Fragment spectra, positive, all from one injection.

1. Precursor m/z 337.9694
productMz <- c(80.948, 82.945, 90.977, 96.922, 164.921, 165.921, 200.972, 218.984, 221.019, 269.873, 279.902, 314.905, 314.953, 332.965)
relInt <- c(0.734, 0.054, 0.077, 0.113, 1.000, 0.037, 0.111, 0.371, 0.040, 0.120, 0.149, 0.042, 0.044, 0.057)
Likely inorganic or metal-containing ion. RT 37 s.

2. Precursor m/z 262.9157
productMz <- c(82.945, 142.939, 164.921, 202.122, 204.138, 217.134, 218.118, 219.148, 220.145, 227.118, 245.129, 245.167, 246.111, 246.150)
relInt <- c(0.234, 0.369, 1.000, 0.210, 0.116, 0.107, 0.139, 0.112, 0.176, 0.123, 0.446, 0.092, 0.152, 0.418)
Formula: undetermined. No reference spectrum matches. RT 39 s.

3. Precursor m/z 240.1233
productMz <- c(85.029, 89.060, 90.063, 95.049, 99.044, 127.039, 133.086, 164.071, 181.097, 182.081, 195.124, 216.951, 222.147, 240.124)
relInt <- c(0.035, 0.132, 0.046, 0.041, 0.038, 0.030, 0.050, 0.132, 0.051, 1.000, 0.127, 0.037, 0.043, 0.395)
ann <- c(NA, "C4H9O2+", NA, "C6H7O+", NA, NA, "C6H13O3+", "C9H10NO2+ (C3H8O2 lost)", NA, "C9H12NO3+ (C3H6O lost)", NA, NA, NA, "precursor")
Likely formula C12H17NO4 ([M+H]+, ion C12H18NO4+). RT 56 s.

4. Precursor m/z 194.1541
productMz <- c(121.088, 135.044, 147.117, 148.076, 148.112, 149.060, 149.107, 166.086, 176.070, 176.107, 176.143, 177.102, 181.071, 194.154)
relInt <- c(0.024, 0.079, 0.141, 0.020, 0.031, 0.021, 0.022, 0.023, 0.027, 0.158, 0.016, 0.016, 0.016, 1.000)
Likely formula C12H19NO ([M+H]+, ion C12H20NO+). RT 83 s.

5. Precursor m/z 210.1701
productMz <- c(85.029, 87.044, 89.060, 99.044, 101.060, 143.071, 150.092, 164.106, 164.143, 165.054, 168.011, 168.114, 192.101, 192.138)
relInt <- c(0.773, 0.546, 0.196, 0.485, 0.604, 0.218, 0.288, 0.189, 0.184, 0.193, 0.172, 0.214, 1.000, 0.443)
Formula: undetermined. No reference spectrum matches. RT 109 s.

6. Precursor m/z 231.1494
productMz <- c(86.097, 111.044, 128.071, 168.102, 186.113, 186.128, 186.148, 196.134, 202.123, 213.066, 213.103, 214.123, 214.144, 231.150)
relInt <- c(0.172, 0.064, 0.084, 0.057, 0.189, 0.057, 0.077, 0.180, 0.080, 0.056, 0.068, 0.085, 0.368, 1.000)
Ion formula C14H19N2O+; adduct and structure open. This ion alone may not settle the call. RT 137 s.

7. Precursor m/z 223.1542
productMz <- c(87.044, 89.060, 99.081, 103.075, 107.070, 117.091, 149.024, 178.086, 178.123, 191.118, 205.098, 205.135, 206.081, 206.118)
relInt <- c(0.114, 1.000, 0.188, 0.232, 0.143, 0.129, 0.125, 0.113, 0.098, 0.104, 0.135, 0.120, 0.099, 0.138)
Small ions: 117.091 C6H13O2+, 107.070 C4H11O3+, 103.075 C5H11O2+, 89.060 C4H9O2+. Candidate ion formulas, none certain: C10H23O5+, score 0.33. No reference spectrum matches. RT 179 s.

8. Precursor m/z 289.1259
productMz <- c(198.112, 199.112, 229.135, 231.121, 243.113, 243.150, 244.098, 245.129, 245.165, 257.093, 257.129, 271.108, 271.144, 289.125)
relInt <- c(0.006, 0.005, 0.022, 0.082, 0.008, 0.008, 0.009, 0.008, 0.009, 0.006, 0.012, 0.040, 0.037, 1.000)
Ion formula C11H22NaO7+; adduct and structure open. This ion alone may not settle the call. RT 182 s.

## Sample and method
Source given for the study: Ocean Environmental Samples
Instrument: Q Exactive
Method: Q Exactive
Data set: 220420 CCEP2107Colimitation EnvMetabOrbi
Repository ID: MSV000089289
